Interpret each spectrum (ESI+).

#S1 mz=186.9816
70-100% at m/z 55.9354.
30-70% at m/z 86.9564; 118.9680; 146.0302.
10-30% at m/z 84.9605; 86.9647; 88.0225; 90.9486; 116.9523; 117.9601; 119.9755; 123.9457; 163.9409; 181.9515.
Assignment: Likely inorganic or metal-containing ion. Estimated probability 0.80. Observed at 0.7 min.

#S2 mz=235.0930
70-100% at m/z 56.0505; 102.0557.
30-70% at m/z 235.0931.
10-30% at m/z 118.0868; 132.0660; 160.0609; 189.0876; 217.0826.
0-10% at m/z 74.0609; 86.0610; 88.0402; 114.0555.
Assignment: Neutral losses: H2O to 217.0826, CH2O2 to 189.0876, C2H5NO2 to 160.0609. [M+H]+ of C8H14N2O6, probably Ethylenediaminetriacetic acid, O=C(O)CNCCN(CC(=O)O)CC(=O)O. Estimated probability 0.71. Observed at 0.9 min.
Chance of each structure for C8H14N2O6 [M+H]+: Ethylenediaminetriacetic acid, O=C(O)CNCCN(CC(=O)O)CC(=O)O: 0.71; none of these: 0.29

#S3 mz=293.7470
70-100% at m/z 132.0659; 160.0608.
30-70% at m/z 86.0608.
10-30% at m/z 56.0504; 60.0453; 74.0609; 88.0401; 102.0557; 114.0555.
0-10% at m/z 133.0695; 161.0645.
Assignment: Small ions: 86.0608 C4H8NO+, 74.0609 C3H8NO+, 56.0504 C3H6N+. Observed at 0.9 min.

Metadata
Organism or sample type: Mus musculus
Acquired on: Q Exactive
Preparation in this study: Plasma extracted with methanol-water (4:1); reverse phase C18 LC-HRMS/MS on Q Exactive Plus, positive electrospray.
Material: blood plasma
Treatment: antibiotics
Strain: C57Bl/6j
Extract: methanol-water (4:1)
Method: C18 positive, Q Exactive Plus
Health: healthy
Data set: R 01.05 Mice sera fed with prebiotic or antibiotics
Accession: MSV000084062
